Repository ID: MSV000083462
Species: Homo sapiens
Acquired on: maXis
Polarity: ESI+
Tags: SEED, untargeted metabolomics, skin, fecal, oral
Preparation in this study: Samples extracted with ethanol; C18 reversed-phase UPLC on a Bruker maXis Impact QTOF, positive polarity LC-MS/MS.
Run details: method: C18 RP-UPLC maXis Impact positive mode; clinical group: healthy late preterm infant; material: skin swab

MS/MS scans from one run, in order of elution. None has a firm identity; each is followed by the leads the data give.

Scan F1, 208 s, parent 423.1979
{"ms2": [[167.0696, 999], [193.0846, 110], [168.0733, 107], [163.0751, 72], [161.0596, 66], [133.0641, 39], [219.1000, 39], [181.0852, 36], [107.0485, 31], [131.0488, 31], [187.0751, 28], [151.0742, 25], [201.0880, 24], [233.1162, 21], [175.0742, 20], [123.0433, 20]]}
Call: Fragment formulas: 193.0846 C11H13O3+, 167.0696 C9H11O3+, 163.0751 C10H11O2+, 161.0596 C10H9O2+. Tentatively 5,5'-Dimethoxysecoisolariciresinol, COc1cc(CC(CO)C(CO)Cc2cc(OC)c(O)c(OC)c2)cc(OC)c1O (C22H30O8, [M+H]+). Class: Dibenzylbutane lignans.
Possible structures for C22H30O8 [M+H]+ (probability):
  5,5'-Dimethoxysecoisolariciresinol, COc1cc(CC(CO)C(CO)Cc2cc(OC)c(O)c(OC)c2)cc(OC)c1O 55%
  COc1cc(CC(O)C(O)CC(O)CCc2cc(OC)c(O)c(OC)c2)ccc1O 4%
  none of these 41%

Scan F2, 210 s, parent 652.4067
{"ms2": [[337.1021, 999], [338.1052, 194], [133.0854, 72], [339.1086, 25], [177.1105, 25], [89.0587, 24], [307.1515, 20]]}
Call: Ion formula probably C28H62NO15+.

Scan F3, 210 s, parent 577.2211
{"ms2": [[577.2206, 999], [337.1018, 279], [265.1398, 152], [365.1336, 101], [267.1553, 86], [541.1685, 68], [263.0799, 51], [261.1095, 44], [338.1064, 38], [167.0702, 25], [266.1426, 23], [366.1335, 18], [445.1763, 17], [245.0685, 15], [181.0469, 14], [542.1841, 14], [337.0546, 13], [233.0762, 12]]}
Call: Likely formula C27H38O12 ([M+Na]+, ion C27H38NaO12+). Another ion of the same compound would help confirm this.

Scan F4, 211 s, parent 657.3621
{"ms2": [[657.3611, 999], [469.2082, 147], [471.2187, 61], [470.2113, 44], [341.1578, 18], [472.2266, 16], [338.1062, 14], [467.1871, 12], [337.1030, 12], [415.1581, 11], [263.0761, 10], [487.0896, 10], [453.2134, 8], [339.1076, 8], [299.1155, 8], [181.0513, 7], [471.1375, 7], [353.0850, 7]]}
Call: Ion formula probably C28H58NaO15+. Another ion of the same compound would help confirm this.

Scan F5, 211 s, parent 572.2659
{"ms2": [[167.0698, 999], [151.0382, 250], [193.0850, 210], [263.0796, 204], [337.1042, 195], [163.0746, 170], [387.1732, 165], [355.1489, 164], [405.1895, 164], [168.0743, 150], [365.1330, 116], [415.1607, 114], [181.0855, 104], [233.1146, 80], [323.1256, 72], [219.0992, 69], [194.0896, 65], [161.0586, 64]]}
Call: Composition C27H42NO12+; not identified further. A better scan would help confirm this.

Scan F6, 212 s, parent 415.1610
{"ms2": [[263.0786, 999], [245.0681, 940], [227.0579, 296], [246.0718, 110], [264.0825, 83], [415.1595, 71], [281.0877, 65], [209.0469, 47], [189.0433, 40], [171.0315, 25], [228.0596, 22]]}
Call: Ion formula probably C19H27O10+. May be an in-source fragment.

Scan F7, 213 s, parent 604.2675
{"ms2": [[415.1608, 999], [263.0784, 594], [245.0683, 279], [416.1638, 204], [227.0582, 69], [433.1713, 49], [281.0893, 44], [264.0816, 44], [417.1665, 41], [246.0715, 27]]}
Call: Ion formula probably C30H39N5NaO7+. Another ion of the same compound would help confirm this.

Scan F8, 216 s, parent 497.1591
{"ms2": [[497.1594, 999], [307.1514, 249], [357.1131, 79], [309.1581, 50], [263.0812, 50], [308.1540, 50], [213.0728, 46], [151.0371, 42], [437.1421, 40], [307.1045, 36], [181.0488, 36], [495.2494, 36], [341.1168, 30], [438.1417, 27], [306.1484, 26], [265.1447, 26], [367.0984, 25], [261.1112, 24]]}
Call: Neutral losses: C2H4O2 to 437.1421. Likely formula C21H30O12 ([M+Na]+, ion C21H30NaO12+). A better scan would help confirm this.

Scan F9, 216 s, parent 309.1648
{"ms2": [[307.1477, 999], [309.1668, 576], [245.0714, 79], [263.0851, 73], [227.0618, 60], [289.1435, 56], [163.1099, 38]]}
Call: Candidate ion formulas, none certain: C12H25N2O7+ 0.09. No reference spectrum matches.

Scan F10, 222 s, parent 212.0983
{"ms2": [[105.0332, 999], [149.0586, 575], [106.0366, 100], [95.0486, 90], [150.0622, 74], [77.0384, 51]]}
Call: Tentatively 2-(2-Hydroxyethoxy)ethyl benzoate, O=C(OCCOCCO)c1ccccc1 (C11H14O4, [M+H]+). Class: Benzene and substituted derivatives. What was isolated is the M+1 isotope of that ion.

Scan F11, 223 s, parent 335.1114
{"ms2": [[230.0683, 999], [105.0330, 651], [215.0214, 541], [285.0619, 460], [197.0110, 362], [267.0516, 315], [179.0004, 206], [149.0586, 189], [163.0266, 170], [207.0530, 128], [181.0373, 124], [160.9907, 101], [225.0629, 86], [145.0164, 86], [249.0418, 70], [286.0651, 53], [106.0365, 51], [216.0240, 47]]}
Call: Likely metal adduct ion.

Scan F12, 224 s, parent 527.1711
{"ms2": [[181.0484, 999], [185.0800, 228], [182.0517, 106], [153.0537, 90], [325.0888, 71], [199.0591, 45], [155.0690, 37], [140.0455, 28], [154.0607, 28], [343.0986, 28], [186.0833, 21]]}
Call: Fragment formulas: 325.0888 C15H17O8+, 199.0591 C9H11O5+, 185.0800 C9H13O4+, 181.0484 C9H9O4+, 153.0537 C8H9O3+. [M+H]+ of C24H30O13; a weak lead is COc1cc(C(=O)OCC2OC(Oc3cc(OC)c(OC)c(OC)c3)C(O)C(O)C2O)cc(OC)c1O or something close to it. Class: Tannins.
Possible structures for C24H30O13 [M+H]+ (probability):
  COc1cc(C(=O)OCC2OC(Oc3cc(OC)c(OC)c(OC)c3)C(O)C(O)C2O)cc(OC)c1O 12%
  COc1cc(OC)c(OC2OC(COC(=O)c3cc(OC)c(O)c(OC)c3)C(O)C(O)C2O)c(OC)c1 (in silico) 4%
  none of these 84%

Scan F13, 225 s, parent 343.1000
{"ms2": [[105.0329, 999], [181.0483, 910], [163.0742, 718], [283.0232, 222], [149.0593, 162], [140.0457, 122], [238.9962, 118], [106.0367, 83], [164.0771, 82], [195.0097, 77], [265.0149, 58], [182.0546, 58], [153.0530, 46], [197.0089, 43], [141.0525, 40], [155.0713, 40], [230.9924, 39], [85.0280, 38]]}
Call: Neutral losses: C6H10O5 to 181.0483. Likely formula C15H20O10 ([M+H-H2O]+, ion C15H19O9+). A better scan would help confirm this.
Possible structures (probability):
  COc1cc(C(=O)OCC2OC(O)C(O)C(O)C2O)cc(OC)c1O as [M+H-H2O]+ 49%
  Benzoic acid + 1O, 2MeO, O-Hex, COc1cc(C(=O)OC2OC(CO)C(O)C(O)C2O)cc(OC)c1O as [M+H-H2O]+ 8%
  COc1cc2cc(OC)c1OC1OC(COC2=O)C(O)C(O)C1O as [M+H]+ 3%
  none of these 40%

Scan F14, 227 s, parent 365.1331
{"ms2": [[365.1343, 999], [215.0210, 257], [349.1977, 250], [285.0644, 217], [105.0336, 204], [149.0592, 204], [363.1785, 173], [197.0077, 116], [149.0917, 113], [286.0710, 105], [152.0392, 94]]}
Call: Ion formula probably C20H22NaO5+. A better scan would help confirm this.

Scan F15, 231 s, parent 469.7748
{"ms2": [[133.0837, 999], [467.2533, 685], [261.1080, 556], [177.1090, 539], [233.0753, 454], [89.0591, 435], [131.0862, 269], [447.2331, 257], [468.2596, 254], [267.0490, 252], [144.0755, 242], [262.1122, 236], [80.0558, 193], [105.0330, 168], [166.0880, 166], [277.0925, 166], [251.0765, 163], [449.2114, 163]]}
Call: By mass alone: 144.0755 C5H10N3O2+, 89.0591 C4H9O2+. No formula scored well. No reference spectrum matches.

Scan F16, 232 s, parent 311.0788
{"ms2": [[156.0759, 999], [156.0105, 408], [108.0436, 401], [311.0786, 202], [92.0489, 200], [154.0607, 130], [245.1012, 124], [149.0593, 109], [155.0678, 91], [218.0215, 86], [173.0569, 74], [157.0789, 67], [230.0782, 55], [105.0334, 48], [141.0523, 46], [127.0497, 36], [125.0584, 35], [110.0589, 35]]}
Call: Likely Sulfadimethoxine, COc1cc(NS(=O)(=O)c2ccc(N)cc2)nc(OC)n1 (C12H14N4O4S, [M+H]+). Class: Benzene and substituted derivatives. A better scan would help confirm this.
Possible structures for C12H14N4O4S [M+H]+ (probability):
  Sulfadimethoxine, COc1cc(NS(=O)(=O)c2ccc(N)cc2)nc(OC)n1 72%
  sulphamoprine, COc1cc(OC)nc(NS(=O)(=O)c2ccc(N)cc2)n1 8%
  Sulfadoxine, COc1ncnc(NS(=O)(=O)c2ccc(N)cc2)c1OC 5%
  none of these 15%

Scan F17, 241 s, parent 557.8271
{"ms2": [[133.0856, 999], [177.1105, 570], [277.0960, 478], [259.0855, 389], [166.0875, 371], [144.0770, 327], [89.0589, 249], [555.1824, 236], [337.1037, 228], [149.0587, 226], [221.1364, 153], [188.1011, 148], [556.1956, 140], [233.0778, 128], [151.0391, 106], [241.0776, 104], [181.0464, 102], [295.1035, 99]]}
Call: By mass alone: 89.0589 C4H9O2+. No formula scored well. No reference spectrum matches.

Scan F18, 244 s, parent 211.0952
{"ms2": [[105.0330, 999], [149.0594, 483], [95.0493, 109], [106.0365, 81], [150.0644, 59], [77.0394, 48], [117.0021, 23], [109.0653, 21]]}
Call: Peaks explained: 149.0594 C9H9O2+, 105.0330 C7H5O+, 95.0493 C6H7O+, 77.0394 C6H5+. Likely 2-(2-Hydroxyethoxy)ethyl benzoate, O=C(OCCOCCO)c1ccccc1 (C11H14O4, [M+H]+). Class: Benzene and substituted derivatives.
Possible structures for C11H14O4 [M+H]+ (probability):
  2-(2-Hydroxyethoxy)ethyl benzoate, O=C(OCCOCCO)c1ccccc1 75%
  none of these 25%

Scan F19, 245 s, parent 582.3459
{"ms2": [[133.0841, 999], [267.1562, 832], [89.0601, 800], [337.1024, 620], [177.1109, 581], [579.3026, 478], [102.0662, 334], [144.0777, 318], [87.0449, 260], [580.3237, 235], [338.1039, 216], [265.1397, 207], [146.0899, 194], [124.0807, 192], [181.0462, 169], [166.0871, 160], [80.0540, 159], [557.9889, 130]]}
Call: By mass alone: 89.0601 C4H9O2+, 87.0449 C4H7O2+. No formula scored well. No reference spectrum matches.

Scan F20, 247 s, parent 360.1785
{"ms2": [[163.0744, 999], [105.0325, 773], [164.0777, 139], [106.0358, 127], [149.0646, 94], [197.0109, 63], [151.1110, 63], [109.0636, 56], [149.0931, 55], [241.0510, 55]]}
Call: Assigned ions: 163.0744 C10H11O2+, 151.1110 C10H15O+, 109.0636 C7H9O+, 105.0325 C7H5O+. Tentatively Di(propylene glycol) dibenzoate, CC(COCC(C)OC(=O)c1ccccc1)OC(=O)c1ccccc1 (C20H22O5, [M+NH4]+). Class: Benzene and substituted derivatives.
Possible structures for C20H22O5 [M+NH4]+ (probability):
  Di(propylene glycol) dibenzoate, CC(COCC(C)OC(=O)c1ccccc1)OC(=O)c1ccccc1 62%
  2-(2-benzoyloxypropoxy)propyl benzoate, CC(COC(=O)c1ccccc1)OCC(C)OC(=O)c1ccccc1 14%
  2-(1-benzoyloxypropan-2-yloxy)propyl benzoate, CC(COC(=O)c1ccccc1)OC(C)COC(=O)c1ccccc1 6%
  3-(3-benzoyloxypropoxy)propyl benzoate, O=C(OCCCOCCCOC(=O)c1ccccc1)c1ccccc1 4%
  none of these 14%

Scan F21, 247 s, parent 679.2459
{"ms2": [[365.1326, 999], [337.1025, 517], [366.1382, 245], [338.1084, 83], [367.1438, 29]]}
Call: Candidate ion formulas, none certain: C29H43O18+ 0.40. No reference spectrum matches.

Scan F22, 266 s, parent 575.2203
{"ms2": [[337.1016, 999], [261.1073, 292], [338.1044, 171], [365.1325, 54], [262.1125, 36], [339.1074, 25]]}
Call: Fragment formulas: 365.1325 C20H22NaO5+, 337.1016 C18H18NaO5+, 261.1073 C13H18NaO4+. Ion formula probably C31H36NaO9+.

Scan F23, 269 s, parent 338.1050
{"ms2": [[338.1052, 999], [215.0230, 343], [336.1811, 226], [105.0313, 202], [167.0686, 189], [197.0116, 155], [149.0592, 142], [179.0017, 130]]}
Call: Ion formula probably C18H18NaO5+. What was isolated is the M+1 isotope of that ion.

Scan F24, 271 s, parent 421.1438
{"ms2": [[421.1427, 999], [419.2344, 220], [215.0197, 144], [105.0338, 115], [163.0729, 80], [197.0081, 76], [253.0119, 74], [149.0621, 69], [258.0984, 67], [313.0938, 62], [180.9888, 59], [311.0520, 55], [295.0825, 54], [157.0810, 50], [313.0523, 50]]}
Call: Ion formula probably C19H26NaO9+. A better scan would help confirm this.

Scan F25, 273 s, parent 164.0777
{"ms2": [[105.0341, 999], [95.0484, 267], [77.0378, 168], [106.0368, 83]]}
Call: Composition C10H11O2+; not identified further. What was isolated is the M+1 isotope of that ion.
